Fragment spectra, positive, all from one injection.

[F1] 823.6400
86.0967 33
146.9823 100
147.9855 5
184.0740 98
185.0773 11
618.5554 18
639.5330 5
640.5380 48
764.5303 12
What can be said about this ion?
Ion formula probably C48H89NO7P+. The selected precursor is its M+1 isotope peak. The spectrum may be mixed. Retention time: 744 s. Energy setting: 27.5.

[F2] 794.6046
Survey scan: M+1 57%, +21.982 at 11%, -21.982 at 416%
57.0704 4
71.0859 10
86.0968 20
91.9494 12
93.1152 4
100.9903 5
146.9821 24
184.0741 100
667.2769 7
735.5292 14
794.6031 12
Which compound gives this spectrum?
Ion C46H85NO7P+, likely [M+H]+ of C46H84NO7P; structure open. Likely class: Glycerophospholipids. This scan alone may not settle the call. Retention time: 756 s. Energy setting: 27.5.
Peak assignments: m/z 794.6031 C46H85NO7P+ (precursor); m/z 735.5292 C43H76O7P+ loss of C3H9N; m/z 184.0741 C5H15NO4P+; m/z 86.0968 C5H12N+; m/z 71.0859 C5H11+; m/z 57.0704 C4H9+

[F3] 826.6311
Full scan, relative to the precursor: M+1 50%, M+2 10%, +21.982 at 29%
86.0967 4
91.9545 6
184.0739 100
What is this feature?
Ion formula probably C47H89NO8P+. Likely class: Glycerophospholipids. Retention time: 751 s. Energy setting: 27.5.
Peak assignments: m/z 184.0739 C5H15NO4P+; m/z 86.0967 C5H12N+

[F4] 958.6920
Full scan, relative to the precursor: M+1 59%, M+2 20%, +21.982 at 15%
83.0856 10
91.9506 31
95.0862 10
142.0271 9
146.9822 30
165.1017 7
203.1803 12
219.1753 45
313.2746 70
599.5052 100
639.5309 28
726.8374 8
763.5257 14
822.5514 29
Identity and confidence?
Small ions: 95.0862 C7H11+, 83.0856 C6H11+. Formula: undetermined. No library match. Retention time: 741 s. Energy setting: 27.5.

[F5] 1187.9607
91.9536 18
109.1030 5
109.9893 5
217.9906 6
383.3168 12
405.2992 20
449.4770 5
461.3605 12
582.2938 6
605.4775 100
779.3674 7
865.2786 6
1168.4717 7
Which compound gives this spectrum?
Ion formula probably C70H132NaO12+. Much of the strong signal is not assigned to this ion. Retention time: 754 s. Energy setting: 27.5.

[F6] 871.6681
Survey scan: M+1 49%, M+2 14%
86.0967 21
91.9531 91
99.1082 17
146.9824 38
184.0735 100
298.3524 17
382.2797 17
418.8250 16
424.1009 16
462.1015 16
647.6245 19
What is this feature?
Tentatively the lipid SM 47:8;O2 (C52H91N2O6P, [M+H]+). Retention time: 754 s. Energy setting: 27.5.

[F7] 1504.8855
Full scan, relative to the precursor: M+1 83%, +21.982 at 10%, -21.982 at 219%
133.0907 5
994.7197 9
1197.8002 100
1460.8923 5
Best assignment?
Ion C73H131N3NaO27+, likely [M+Na]+ of C73H131N3O27; structure open. This ion alone may not settle the call. Retention time: 747 s. Energy setting: 27.5.

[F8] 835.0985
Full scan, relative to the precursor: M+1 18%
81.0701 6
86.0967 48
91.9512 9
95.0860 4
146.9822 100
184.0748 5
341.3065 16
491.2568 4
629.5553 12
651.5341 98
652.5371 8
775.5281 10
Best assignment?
Small ions: 86.0967 C5H12N+, 81.0701 C6H9+. Formula: undetermined. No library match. Retention time: 751 s. Energy setting: 27.5.

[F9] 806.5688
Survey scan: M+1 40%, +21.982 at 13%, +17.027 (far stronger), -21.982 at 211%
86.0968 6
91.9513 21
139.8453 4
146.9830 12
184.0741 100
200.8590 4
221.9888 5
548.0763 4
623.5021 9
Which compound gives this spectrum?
Likely the lipid PC 38:6 (C46H80NO8P, [M+H]+). Retention time: 741 s. Energy setting: 27.5.
Peak assignments: m/z 184.0741 C5H15NO4P+; m/z 86.0968 C5H12N+

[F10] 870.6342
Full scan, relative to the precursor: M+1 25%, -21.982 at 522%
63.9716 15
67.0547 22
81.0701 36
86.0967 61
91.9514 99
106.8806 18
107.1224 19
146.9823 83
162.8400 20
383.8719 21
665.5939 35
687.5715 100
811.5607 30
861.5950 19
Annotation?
Tentatively the lipid PC O-42:6 (C50H90NO7P, [M+Na]+). Retention time: 756 s. Energy setting: 27.5.
Peak assignments: m/z 811.5607 C47H81NaO7P+ loss of C3H9N; m/z 146.9823 C2H5NaO4P+; m/z 86.0967 C5H12N+; m/z 81.0701 C6H9+; m/z 67.0547 C5H7+

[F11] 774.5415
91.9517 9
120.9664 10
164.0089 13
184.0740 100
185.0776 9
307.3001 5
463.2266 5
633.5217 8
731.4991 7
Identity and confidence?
Ion formula probably C43H78NNaO7P+. Likely class: Glycerophospholipids. This ion alone may not settle the call. The spectrum may be mixed. Retention time: 748 s. Energy setting: 27.5.
Peak assignments: m/z 731.4991 C41H73NaO7P+ loss of C2H5N; m/z 633.5217 C41H70NaO3+ loss of C2H8NO4P; m/z 463.2266 C23H37NaO6P+; m/z 164.0089 C2H8NNaO4P+

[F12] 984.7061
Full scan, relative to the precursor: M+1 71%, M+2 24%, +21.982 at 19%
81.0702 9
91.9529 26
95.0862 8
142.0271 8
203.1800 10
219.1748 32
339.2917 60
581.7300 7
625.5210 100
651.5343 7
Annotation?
Small ions: 95.0862 C7H11+, 81.0702 C6H9+. Formula: undetermined. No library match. Retention time: 744 s. Energy setting: 27.5.

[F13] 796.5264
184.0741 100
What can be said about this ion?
Likely the lipid PC 34:2 (C42H80NO8P, [M+K]+). This ion alone may not settle the call. The spectrum may be mixed. Retention time: 748 s. Energy setting: 27.5.

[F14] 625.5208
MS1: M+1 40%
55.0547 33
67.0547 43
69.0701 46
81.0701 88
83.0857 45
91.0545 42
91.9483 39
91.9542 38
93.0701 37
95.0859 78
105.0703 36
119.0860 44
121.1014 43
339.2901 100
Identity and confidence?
Ion C41H69O4+, likely [M+H-H2O]+ of C41H70O5; structure open. Likely class: Glycerolipids. Retention time: 739 s. Energy setting: 27.5.
Peak assignments: m/z 339.2901 C21H39O3+; m/z 121.1014 C9H13+; m/z 119.0860 C9H11+; m/z 105.0703 C8H9+; m/z 95.0859 C7H11+; m/z 93.0701 C7H9+; m/z 91.0545 C7H7+; m/z 83.0857 C6H11+; m/z 81.0701 C6H9+; m/z 69.0701 C5H9+; m/z 67.0547 C5H7+; m/z 55.0547 C4H7+

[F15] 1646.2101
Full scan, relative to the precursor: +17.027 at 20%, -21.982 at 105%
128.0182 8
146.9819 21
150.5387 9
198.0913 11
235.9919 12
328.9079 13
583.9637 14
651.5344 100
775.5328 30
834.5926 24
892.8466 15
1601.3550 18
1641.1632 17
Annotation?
Ion formula probably C92H172N2NaO16P2+. This ion alone may not settle the call. Much of the strong signal is not assigned to this ion. Retention time: 745 s. Energy setting: 27.5.

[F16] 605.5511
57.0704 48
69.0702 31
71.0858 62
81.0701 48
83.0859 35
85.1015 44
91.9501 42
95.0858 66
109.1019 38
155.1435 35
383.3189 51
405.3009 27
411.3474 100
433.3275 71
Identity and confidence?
Ion formula probably C39H73O4+. The spectrum may be mixed. Retention time: 741 s. Energy setting: 27.5.
Peak assignments: m/z 411.3474 C25H47O4+ loss of C14H26; m/z 383.3189 C23H43O4+; m/z 155.1435 C10H19O+; m/z 109.1019 C8H13+; m/z 95.0858 C7H11+; m/z 85.1015 C6H13+; m/z 83.0859 C6H11+; m/z 81.0701 C6H9+; m/z 71.0858 C5H11+; m/z 69.0702 C5H9+; m/z 57.0704 C4H9+

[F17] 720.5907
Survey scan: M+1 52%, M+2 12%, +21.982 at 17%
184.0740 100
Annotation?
Likely the lipid PC O-32:0 (C40H82NO7P, [M+H]+). Retention time: 744 s. Energy setting: 27.5.
Peak assignments: m/z 184.0740 C5H15NO4P+

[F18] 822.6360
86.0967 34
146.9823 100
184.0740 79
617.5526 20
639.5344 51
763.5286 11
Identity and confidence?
Ion formula probably C48H89NO7P+. This ion alone may not settle the call. The spectrum may be mixed. Retention time: 751 s. Energy setting: 27.5.
Peak assignments: m/z 617.5526 C40H73O4+; m/z 184.0740 C5H15NO4P+; m/z 86.0967 C5H12N+

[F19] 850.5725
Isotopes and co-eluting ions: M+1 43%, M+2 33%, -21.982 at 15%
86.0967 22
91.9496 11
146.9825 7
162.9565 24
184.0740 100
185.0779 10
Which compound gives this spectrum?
Likely the lipid PC 38:3 (C46H86NO8P, [M+K]+). This ion alone may not settle the call. Retention time: 756 s. Energy setting: 27.5.
Peak assignments: m/z 162.9565 C2H5KO4P+; m/z 86.0967 C5H12N+

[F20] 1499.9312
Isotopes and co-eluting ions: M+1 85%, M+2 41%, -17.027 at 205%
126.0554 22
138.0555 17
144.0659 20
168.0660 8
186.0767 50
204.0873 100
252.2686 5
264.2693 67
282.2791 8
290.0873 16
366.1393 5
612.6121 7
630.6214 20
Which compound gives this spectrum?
Ion formula probably C73H135N4O27+. This ion alone may not settle the call. Retention time: 747 s. Energy setting: 27.5.
Peak assignments: m/z 290.0873 C11H16NO8+; m/z 282.2791 C18H36NO+; m/z 264.2693 C18H34N+; m/z 252.2686 C17H34N+; m/z 204.0873 C8H14NO5+; m/z 186.0767 C8H12NO4+; m/z 168.0660 C8H10NO3+; m/z 144.0659 C6H10NO3+; m/z 138.0555 C7H8NO2+; m/z 126.0554 C6H8NO2+

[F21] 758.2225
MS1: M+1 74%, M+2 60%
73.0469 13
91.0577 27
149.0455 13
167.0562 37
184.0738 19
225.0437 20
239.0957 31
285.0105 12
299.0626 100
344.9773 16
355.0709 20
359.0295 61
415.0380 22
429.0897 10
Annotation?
Reads as siloxane background ion. Retention time: 753 s. Energy setting: 27.5.

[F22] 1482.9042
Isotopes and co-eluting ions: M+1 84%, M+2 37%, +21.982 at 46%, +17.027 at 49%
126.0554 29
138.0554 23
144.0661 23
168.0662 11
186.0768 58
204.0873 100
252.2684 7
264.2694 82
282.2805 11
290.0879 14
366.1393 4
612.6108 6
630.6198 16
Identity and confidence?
Ion C73H132N3O27+, likely [M+H]+ of C73H131N3O27; structure open. Retention time: 747 s. Energy setting: 27.5.
Peak assignments: m/z 290.0879 C11H16NO8+; m/z 282.2805 C18H36NO+; m/z 264.2694 C18H34N+; m/z 252.2684 C17H34N+; m/z 204.0873 C8H14NO5+; m/z 186.0768 C8H12NO4+; m/z 168.0662 C8H10NO3+; m/z 144.0661 C6H10NO3+; m/z 138.0554 C7H8NO2+; m/z 126.0554 C6H8NO2+
Structure candidates for C73H131N3O27 [M+H]+, most likely first: CCCCCCCCC=CCCCCCCCCCCCCCC(=O)NC(COC1OC(CO)C(OC2OC(CO)C(OC3OC(CO)C(O)C(O)C3NC(C)=O)C(OC3(C(=O)O)CC(O)C(NC(=O)CO)C(C(O)C(O)CO)O3)C2O)C(O)C1O)C(O)C=CCCCCCCCCCCCCC 0.10; other 0.90

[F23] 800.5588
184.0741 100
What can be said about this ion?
Likely the lipid PC 34:0 (C42H84NO8P, [M+K]+). This ion alone may not settle the call. The spectrum may be mixed. Retention time: 741 s. Energy setting: 27.5.

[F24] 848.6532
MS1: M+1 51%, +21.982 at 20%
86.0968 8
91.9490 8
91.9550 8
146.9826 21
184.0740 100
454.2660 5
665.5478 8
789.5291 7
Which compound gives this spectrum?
Ion C50H91NO7P+, likely [M+H]+ of C50H90NO7P; structure open. This scan alone may not settle the call. Retention time: 741 s. Energy setting: 27.5.
Peak assignments: m/z 184.0740 C5H15NO4P+; m/z 86.0968 C5H12N+

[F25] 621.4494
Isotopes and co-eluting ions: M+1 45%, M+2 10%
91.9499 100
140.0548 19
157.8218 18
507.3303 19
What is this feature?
Composition C35H66KO6+; not identified further. This ion alone may not settle the call. Much of the strong signal is not assigned to this ion. Retention time: 756 s. Energy setting: 27.5.

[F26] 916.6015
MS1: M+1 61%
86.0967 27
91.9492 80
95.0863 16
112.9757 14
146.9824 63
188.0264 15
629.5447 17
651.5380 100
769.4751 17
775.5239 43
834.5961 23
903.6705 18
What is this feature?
Ion formula probably C50H88NNaO10P+. This ion alone may not settle the call. Retention time: 754 s. Energy setting: 27.5.
Peak assignments: m/z 834.5961 C46H86NNaO8P+ loss of C4H2O2; m/z 146.9824 C2H5NaO4P+; m/z 95.0863 C7H11+; m/z 86.0967 C5H12N+

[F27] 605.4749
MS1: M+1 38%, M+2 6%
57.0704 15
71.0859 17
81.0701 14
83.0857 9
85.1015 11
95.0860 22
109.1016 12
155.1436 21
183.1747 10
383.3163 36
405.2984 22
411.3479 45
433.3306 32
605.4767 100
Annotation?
Ion formula probably C35H66NaO6+. Retention time: 748 s. Energy setting: 27.5.
Peak assignments: m/z 605.4767 C35H66NaO6+ (precursor); m/z 433.3306 C25H46NaO4+ loss of C10H20O2; m/z 405.2984 C23H42NaO4+; m/z 183.1747 C12H23O+; m/z 155.1436 C10H19O+; m/z 109.1016 C8H13+; m/z 95.0860 C7H11+; m/z 85.1015 C6H13+; m/z 83.0857 C6H11+; m/z 81.0701 C6H9+; m/z 71.0859 C5H11+; m/z 57.0704 C4H9+

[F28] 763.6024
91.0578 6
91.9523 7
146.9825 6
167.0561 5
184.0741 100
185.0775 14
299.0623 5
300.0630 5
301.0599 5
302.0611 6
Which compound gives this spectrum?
Likely the lipid PC 34:0 (C42H84NO8P, [M+H]+). The selected precursor is its M+1 isotope peak. The spectrum may be mixed. Retention time: 747 s. Energy setting: 27.5.

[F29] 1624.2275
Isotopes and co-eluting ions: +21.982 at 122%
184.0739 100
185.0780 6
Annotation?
Likely the lipid PC 38:3 (C46H86NO8P, [2M+H]+). This ion alone may not settle the call. Retention time: 753 s. Energy setting: 27.5.
Peak assignments: m/z 184.0739 C5H15NO4P+

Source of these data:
Acquired on: Thermo Q Exactive Orbitrap
Run type: pooled QC
Sample: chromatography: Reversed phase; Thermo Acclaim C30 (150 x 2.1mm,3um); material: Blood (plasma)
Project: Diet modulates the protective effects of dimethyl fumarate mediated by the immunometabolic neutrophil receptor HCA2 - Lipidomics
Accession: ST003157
